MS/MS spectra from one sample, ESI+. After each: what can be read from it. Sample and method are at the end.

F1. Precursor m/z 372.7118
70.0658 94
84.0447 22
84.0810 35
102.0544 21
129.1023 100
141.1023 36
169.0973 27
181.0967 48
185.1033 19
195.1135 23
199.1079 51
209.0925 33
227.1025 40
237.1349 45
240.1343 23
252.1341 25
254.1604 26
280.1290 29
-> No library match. No confident formula. Low-mass fragments fit 169.0973 C8H13N2O2+, 141.1023 C7H13N2O+, 129.1023 C6H13N2O+, 102.0544 C4H8NO2+, 84.0810 C5H10N+, 84.0447 C4H6NO+, 70.0658 C4H8N+. Commonly read as 84.0810 (lysine or pipecolate immonium), 84.0447 (glutamate or glutamine fragment), 70.0658 (proline immonium), though other structures fit. Retention time: 3.0 min.

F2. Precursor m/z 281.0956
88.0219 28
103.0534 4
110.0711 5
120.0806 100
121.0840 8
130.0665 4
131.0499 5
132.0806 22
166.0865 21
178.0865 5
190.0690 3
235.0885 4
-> [M+H]+ of C13H16N2O3S; probably 3-phenyl-2-(1,3-thiazolidine-4-carbonylamino)propanoic acid, O=C(O)C(Cc1ccccc1)NC(=O)C1CSCN1 or a near isomer. Likely class: Carboxylic acids and derivatives. (p = 0.72). Retention time: 3.2 min.
Ranked candidates for C13H16N2O3S [M+H]+: 3-phenyl-2-(1,3-thiazolidine-4-carbonylamino)propanoic acid, O=C(O)C(Cc1ccccc1)NC(=O)C1CSCN1: 0.72; something else: 0.28
Annotated peaks: m/z 88.0219 C3H6NS+; m/z 120.0806 C8H10N+; m/z 131.0499 C9H7O+; m/z 132.0806 C9H10N+; m/z 166.0865 C9H12NO2+; m/z 178.0865 C10H12NO2+

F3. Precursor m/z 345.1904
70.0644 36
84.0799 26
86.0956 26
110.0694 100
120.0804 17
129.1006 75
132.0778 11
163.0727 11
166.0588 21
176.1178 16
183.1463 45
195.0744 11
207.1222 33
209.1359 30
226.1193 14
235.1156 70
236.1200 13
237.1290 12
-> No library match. No confident formula. Low-mass fragments fit 120.0804 C8H10N+. Commonly read as 120.0804 (phenylalanine immonium), though other structures fit. Retention time: 3.3 min.

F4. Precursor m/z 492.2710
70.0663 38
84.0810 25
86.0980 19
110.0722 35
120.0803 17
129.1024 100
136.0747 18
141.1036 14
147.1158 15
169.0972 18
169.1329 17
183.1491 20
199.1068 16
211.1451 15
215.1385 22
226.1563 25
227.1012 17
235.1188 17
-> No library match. No confident formula. Low-mass fragments fit 169.0972 C8H13N2O2+, 129.1024 C6H13N2O+, 120.0803 C8H10N+, 84.0810 C5H10N+. Commonly read as 120.0803 (phenylalanine immonium), 84.0810 (lysine or pipecolate immonium), though other structures fit. Retention time: 3.6 min.

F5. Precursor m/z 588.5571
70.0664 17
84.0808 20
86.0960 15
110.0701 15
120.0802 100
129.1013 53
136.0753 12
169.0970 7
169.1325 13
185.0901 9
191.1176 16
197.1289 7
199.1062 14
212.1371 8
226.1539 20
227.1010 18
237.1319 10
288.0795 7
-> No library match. No confident formula. Low-mass fragments fit 169.0970 C8H13N2O2+, 120.0802 C8H10N+, 86.0960 C5H12N+, 84.0808 C5H10N+. Commonly read as 120.0802 (phenylalanine immonium), 84.0808 (lysine or pipecolate immonium), though other structures fit. Retention time: 3.8 min.

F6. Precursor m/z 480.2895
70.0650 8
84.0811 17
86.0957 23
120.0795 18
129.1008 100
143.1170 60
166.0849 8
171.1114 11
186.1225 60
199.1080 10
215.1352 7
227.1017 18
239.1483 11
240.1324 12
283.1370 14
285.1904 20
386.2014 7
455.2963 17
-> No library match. No confident formula. Low-mass fragments fit 84.0811 C5H10N+, 70.0650 C4H8N+. Commonly read as 84.0811 (lysine or pipecolate immonium), though other structures fit. Retention time: 3.8 min.

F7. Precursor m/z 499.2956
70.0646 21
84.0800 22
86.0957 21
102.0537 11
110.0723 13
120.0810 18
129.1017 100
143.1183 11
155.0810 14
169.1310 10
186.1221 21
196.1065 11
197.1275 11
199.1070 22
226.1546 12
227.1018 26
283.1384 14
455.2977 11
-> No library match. No confident formula. Low-mass fragments fit 143.1183 C7H15N2O+, 120.0810 C8H10N+, 70.0646 C4H8N+. Commonly read as 120.0810 (phenylalanine immonium), 70.0646 (proline immonium), though other structures fit. Retention time: 3.8 min.

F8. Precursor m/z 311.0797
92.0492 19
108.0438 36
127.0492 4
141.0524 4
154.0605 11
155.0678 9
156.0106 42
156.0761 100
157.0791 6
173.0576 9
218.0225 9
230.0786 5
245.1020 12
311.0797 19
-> Likely Sulfadimethoxine, COc1cc(NS(=O)(=O)c2ccc(N)cc2)nc(OC)n1 (C12H14N4O4S, [M+H]+). Likely class: Benzene and substituted derivatives. (p = 0.79). Retention time: 4.4 min.
Ranked candidates for C12H14N4O4S [M+H]+: Sulfadimethoxine, COc1cc(NS(=O)(=O)c2ccc(N)cc2)nc(OC)n1: 0.79; sulphamoprine, COc1cc(OC)nc(NS(=O)(=O)c2ccc(N)cc2)n1: 0.09; Sulfadoxine, COc1ncnc(NS(=O)(=O)c2ccc(N)cc2)c1OC: 0.05; something else: 0.07
Annotated peaks: m/z 92.0492 C6H6N+ (*c1ccc(N)cc1); m/z 108.0438 C6H6NO+; m/z 127.0492 C5H7N2O2+; m/z 154.0605 C6H8N3O2+ (*Nc1cc(OC)nc(OC)n1); m/z 156.0106 C6H6NO2S+ (*S(=O)(=O)c1ccc(N)cc1); m/z 156.0761 C6H10N3O2+ (*Nc1cc(OC)nc(OC)n1); m/z 218.0225 C6H8N3O4S+ (*S(=O)(=O)Nc1cc(OC)nc(OC)n1); m/z 311.0797 precursor

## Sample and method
Source given for the study: food metagenome
MS platform: maXis
Preparation in this study: Standard ethanol extraction; C18 reversed-phase UHPLC; Bruker maXis Impact Q-TOF, positive polarity data-dependent MS/MS.
Extract: ethanol
Method: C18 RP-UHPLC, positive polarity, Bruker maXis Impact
Treatment: raw
Material: duck (breast) raw
Dataset: GFOP - Food - Plate5 meat
